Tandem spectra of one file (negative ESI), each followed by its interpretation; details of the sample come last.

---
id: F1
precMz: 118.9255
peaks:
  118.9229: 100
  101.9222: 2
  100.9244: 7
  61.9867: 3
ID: Reads as inorganic or metal-containing ion. The spectrum may be mixed. Eluted at 33.4 min. Collision energy 21.5.

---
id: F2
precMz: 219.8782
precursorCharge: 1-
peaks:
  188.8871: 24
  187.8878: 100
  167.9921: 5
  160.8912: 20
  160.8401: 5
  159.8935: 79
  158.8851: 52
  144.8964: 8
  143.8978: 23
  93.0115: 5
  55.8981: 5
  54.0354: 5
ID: Reads as inorganic or metal-containing ion. Eluted at 33.4 min. Collision energy 21.5.

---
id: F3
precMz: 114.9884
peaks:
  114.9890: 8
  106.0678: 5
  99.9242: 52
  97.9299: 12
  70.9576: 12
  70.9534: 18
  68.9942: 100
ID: Reads as inorganic or metal-containing ion. Eluted at 33.4 min. Collision energy 21.5.

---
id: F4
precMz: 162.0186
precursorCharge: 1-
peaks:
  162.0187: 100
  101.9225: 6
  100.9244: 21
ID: Reads as inorganic or metal-containing ion. A better scan would help confirm this. Eluted at 33.4 min. Collision energy 21.5.

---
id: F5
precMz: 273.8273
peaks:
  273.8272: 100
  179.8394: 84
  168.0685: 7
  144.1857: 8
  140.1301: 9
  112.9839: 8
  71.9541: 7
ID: Reads as inorganic or metal-containing ion. Eluted at 33.4 min. Collision energy 21.5.

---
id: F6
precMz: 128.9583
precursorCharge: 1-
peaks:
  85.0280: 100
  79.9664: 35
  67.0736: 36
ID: Reads as inorganic or metal-containing ion. A better scan would help confirm this. The spectrum may be mixed. Eluted at 33.4 min. Collision energy 21.5.

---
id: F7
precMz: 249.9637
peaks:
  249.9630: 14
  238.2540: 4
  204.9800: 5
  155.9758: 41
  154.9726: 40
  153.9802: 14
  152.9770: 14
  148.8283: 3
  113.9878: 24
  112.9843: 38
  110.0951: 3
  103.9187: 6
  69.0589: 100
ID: Reads as inorganic or metal-containing ion. Eluted at 33.4 min. Collision energy 21.5.

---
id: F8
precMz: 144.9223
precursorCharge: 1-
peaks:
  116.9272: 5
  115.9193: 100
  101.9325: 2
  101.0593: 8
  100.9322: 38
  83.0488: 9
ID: Reads as inorganic or metal-containing ion. Eluted at 33.4 min. Collision energy 21.5.

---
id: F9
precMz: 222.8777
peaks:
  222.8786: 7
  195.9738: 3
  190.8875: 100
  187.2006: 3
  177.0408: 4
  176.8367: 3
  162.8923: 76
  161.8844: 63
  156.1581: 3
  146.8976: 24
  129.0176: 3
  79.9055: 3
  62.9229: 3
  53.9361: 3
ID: Reads as inorganic or metal-containing ion. Eluted at 33.4 min. Collision energy 21.5.

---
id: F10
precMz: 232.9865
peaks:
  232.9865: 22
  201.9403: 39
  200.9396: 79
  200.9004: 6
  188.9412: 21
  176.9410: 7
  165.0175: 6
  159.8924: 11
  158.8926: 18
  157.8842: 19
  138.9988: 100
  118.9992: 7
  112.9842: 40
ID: Reads as inorganic or metal-containing ion. The spectrum may be mixed. Eluted at 33.4 min. Collision energy 21.5.

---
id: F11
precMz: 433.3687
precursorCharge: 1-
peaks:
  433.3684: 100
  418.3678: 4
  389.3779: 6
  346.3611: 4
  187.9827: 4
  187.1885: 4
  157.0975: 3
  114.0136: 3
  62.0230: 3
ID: Composition C28H49O3-; not identified further. A better scan would help confirm this. Eluted at 33.4 min. Collision energy 21.5.

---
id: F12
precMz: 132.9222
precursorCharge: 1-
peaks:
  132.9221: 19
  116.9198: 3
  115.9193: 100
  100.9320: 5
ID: Reads as inorganic or metal-containing ion. A better scan would help confirm this. Eluted at 33.4 min. Collision energy 21.5.

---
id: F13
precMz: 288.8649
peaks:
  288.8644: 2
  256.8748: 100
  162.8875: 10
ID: Reads as inorganic or metal-containing ion. Eluted at 33.4 min. Collision energy 21.5.

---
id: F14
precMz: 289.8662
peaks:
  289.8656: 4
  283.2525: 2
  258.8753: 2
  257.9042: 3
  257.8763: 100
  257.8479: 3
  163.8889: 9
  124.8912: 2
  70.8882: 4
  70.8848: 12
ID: Reads as inorganic or metal-containing ion. A better scan would help confirm this. Eluted at 33.5 min. Collision energy 21.5.

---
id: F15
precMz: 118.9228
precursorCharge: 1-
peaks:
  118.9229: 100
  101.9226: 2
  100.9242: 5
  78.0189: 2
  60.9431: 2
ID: Reads as inorganic or metal-containing ion. The spectrum may be mixed. Eluted at 33.5 min. Collision energy 21.5.

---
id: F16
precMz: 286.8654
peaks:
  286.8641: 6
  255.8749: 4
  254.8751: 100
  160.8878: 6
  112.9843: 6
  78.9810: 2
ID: Reads as inorganic or metal-containing ion. A better scan would help confirm this. Eluted at 33.5 min. Collision energy 21.5.

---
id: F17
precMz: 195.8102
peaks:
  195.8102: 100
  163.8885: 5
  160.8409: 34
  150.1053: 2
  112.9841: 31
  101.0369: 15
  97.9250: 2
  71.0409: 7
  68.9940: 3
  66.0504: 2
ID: Reads as inorganic or metal-containing ion. Eluted at 33.5 min. Collision energy 21.5.

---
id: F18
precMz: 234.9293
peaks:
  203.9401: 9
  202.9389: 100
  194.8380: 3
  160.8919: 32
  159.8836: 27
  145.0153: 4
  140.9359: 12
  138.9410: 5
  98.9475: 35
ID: Reads as inorganic or metal-containing ion. Eluted at 33.5 min. Collision energy 21.5.

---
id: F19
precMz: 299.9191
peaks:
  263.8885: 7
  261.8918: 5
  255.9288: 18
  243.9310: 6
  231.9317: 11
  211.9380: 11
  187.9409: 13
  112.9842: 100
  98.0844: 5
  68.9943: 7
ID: Reads as inorganic or metal-containing ion. Eluted at 33.5 min. Collision energy 21.5.

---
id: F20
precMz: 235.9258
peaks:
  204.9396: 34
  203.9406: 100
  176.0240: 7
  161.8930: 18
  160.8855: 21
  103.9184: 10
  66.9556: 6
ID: Reads as inorganic or metal-containing ion. Eluted at 33.5 min. Collision energy 21.5.

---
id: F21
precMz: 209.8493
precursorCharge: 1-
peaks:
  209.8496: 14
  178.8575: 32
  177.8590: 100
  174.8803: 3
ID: Reads as inorganic or metal-containing ion. Eluted at 33.5 min. Collision energy 21.5.

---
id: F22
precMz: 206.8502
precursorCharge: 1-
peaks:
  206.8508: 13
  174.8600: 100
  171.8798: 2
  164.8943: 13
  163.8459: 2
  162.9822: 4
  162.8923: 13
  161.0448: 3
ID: Reads as inorganic or metal-containing ion. Eluted at 33.5 min. Collision energy 21.5.

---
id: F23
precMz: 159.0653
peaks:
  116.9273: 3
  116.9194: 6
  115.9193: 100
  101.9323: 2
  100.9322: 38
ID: Reads as inorganic or metal-containing ion. The spectrum may be mixed. Eluted at 33.5 min. Collision energy 21.5.

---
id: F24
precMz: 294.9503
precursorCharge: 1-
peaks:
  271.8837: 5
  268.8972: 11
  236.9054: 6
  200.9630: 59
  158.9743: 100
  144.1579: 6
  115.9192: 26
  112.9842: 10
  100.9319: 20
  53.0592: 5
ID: Reads as inorganic or metal-containing ion. Eluted at 33.5 min. Collision energy 21.5.

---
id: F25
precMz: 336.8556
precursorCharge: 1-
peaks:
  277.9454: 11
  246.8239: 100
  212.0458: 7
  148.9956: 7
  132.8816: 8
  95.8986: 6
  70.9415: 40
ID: Reads as inorganic or metal-containing ion. Eluted at 33.5 min. Collision energy 21.5.

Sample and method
Sample origin: Solanum lycopersicum
Instrument: Thermo Q Exactive Plus Orbitrap
Study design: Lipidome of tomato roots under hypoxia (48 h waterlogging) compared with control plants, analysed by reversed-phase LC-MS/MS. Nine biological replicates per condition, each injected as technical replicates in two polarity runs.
Sample metadata: strain: Moneymaker; extract: isopropanol/chloroform/methanol lipid extraction; method: C30 reversed phase, negative mode; treatment: hypoxia (48 h waterlogging); material: roots
Dataset: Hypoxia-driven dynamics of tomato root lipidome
